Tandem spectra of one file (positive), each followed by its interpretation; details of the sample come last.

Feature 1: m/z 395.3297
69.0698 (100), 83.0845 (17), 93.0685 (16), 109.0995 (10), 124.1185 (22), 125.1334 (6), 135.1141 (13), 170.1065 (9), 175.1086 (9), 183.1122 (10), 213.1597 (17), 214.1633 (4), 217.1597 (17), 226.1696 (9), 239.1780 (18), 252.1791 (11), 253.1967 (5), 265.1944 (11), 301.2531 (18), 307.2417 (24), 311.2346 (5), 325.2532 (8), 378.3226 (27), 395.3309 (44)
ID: Ion formula probably C28H43O+. This ion alone may not settle the call. tR 10.2 min.
Peaks: m/z 69.0698 C5H9+ | m/z 83.0845 C6H11+ | m/z 217.1597 C15H21O+ | m/z 239.1780 C18H23+ | m/z 265.1944 C20H25+ | m/z 301.2531 C21H33O+ (loss of C7H10) | m/z 307.2417 C23H31+ (loss of C5H12O) | m/z 325.2532 C23H33O+ (loss of C5H10) | m/z 395.3309 precursor

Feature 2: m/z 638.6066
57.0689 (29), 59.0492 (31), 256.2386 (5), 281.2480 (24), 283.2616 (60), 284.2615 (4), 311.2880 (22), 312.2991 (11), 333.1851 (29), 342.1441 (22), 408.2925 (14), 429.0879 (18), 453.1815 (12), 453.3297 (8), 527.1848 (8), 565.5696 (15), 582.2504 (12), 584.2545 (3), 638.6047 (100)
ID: Ion formula probably C40H80NO4+. tR 9.6 min.

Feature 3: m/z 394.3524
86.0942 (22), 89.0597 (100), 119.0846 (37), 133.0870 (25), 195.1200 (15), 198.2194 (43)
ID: Ion formula probably C21H48NO5+. tR 13.0 min.
Peaks: m/z 119.0846 C9H11+
Candidates for C21H44O5 [M+NH4]+, with the chance of each: 23% 2-[2-[2-(2-tridecoxyethoxy)ethoxy]ethoxy]ethanol, CCCCCCCCCCCCCOCCOCCOCCOCCO | 77% not listed

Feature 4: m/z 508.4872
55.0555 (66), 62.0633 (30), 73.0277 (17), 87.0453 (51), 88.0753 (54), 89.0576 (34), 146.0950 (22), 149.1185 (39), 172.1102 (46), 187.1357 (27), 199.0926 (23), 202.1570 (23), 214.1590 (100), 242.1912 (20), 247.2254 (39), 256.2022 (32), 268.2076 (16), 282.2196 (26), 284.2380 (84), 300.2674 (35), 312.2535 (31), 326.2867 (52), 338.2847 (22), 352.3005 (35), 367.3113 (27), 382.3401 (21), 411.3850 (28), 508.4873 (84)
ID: Low-mass fragments fit 88.0753 C4H10NO+, 73.0277 C3H5O2+. tR 8.1 min.

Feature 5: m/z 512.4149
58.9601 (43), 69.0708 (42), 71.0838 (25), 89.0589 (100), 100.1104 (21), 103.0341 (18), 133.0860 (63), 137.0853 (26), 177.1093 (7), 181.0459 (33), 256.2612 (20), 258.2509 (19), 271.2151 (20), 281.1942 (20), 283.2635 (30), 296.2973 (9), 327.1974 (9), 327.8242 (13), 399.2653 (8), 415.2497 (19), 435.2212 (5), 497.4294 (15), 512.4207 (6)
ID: Low-mass fragments fit 133.0860 C6H13O3+, 89.0589 C4H9O2+. tR 7.9 min.

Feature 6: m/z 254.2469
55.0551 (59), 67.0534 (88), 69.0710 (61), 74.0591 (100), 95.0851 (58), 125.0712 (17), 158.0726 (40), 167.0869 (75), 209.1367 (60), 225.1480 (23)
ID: Low-mass fragments fit 95.0851 C7H11+, 74.0591 C3H8NO+, 67.0534 C5H7+, 55.0551 C4H7+. tR 8.3 min.

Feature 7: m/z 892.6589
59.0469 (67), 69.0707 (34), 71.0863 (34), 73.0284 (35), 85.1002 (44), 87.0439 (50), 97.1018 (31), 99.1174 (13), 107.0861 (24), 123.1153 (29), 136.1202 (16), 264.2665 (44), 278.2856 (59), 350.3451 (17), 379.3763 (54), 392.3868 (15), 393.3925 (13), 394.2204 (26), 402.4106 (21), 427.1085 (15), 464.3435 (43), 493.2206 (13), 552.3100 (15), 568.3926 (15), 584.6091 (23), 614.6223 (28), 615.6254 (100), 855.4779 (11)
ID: Low-mass fragments fit 107.0861 C8H11+, 99.1174 C7H15+, 97.1018 C7H13+, 87.0439 C4H7O2+, 85.1002 C6H13+, 73.0284 C3H5O2+, 71.0863 C5H11+, 69.0707 C5H9+. tR 14.7 min.

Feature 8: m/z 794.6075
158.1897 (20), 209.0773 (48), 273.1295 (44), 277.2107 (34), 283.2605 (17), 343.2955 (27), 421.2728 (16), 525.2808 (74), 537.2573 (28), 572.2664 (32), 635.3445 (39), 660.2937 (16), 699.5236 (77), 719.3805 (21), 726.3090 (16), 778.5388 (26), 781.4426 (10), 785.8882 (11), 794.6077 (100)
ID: Ion formula probably C46H85NO7P+. This scan alone may not settle the call. tR 8.2 min.

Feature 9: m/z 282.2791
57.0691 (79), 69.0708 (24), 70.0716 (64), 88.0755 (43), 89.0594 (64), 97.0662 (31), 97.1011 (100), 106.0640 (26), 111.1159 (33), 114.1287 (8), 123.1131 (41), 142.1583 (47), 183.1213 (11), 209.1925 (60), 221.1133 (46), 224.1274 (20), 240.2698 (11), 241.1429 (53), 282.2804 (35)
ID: C18H36NO+; most likely C18H35NO as [M+H]+. No structure assigned. tR 8.4 min.

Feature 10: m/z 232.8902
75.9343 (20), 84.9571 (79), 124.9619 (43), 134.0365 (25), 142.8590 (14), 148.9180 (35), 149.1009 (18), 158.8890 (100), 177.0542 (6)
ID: Reads as inorganic or metal-containing ion. tR 14.7 min.

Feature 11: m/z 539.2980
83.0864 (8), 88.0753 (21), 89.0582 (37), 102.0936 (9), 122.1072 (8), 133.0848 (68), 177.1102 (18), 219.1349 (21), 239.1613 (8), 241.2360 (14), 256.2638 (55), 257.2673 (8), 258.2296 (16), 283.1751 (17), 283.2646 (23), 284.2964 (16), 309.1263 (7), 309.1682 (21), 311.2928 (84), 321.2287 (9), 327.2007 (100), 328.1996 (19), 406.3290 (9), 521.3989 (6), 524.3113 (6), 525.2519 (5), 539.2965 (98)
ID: Ion formula probably C27H48KO8+. This ion alone may not settle the call. tR 8.0 min.

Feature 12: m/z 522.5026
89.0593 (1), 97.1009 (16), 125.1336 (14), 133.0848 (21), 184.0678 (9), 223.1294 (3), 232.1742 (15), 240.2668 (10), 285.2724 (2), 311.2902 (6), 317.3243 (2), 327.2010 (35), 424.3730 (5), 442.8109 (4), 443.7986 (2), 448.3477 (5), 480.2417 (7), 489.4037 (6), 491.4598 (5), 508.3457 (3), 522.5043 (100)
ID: Losses from the precursor: CH5N to 491.4598. Low-mass fragments fit 97.1009 C7H13+. tR 8.4 min.

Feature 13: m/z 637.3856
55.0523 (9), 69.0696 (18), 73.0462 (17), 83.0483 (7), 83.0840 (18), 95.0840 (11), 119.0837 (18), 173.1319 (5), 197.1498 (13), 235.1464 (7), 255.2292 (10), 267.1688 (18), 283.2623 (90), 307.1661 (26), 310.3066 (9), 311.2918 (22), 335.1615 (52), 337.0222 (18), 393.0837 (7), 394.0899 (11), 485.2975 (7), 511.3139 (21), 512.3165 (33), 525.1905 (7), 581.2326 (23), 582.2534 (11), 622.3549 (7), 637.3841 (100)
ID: Low-mass fragments fit 173.1319 C13H17+, 69.0696 C5H9+. tR 8.8 min.

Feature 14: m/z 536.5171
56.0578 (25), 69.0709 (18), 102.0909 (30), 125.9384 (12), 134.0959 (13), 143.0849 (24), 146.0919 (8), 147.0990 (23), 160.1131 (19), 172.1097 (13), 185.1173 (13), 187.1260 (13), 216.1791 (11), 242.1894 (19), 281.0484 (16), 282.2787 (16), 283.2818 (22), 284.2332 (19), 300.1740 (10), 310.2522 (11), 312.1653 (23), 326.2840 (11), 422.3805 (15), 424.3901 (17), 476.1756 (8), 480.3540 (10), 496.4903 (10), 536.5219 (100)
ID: Low-mass fragments fit 146.0919 C5H12N3O2+, 143.0849 C11H11+, 134.0959 C9H12N+. tR 9.3 min.

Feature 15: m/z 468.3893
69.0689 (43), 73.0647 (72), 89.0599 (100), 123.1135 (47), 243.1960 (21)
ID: Ion formula probably C24H54NO7+. tR 10.3 min.
Peaks: m/z 69.0689 C5H9+ | m/z 73.0647 C4H9O+ | m/z 243.1960 C14H27O3+
Candidates for C24H50O7 [M+NH4]+, with the chance of each: 26% Hexaethylene glycol monododecyl ether, CCCCCCCCCCCCOCCOCCOCCOCCOCCOCCO | 74% not listed

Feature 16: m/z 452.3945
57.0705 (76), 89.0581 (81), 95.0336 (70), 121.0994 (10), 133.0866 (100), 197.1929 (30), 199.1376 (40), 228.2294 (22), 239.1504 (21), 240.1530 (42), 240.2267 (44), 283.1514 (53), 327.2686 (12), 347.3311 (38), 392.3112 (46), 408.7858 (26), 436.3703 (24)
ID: Ion formula probably C24H54NO6+. The call may need more than this one scan. tR 8.3 min.

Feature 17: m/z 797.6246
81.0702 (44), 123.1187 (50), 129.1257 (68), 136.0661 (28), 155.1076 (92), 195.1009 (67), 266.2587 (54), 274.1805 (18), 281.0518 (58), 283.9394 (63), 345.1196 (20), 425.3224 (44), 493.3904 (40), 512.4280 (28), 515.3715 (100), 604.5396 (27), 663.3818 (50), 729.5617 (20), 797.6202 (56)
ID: Losses from the precursor: C5H8 to 729.5617. Low-mass fragments fit 81.0702 C6H9+. tR 13.6 min.

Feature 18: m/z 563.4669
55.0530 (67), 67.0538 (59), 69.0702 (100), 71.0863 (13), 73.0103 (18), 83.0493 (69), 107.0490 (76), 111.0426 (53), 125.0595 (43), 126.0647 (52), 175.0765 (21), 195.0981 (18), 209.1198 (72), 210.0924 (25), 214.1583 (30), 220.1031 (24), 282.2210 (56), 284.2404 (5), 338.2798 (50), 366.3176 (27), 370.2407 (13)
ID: Low-mass fragments fit 83.0493 C5H7O+, 71.0863 C5H11+, 69.0702 C5H9+, 67.0538 C5H7+. tR 11.6 min.

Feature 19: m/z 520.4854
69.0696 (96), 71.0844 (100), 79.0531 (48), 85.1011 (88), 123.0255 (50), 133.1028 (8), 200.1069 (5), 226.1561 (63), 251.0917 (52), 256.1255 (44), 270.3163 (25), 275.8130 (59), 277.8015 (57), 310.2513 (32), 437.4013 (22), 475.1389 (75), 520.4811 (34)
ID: Low-mass fragments fit 85.1011 C6H13+, 69.0696 C5H9+. tR 13.9 min.

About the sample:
Species: Tunicata
Mass spectrometer: 6545 Q-TOF LC/MS
Preparation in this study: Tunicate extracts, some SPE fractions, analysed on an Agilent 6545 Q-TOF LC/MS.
Method: Agilent 6545 Q-TOF LC/MS
Material: tunicate
Data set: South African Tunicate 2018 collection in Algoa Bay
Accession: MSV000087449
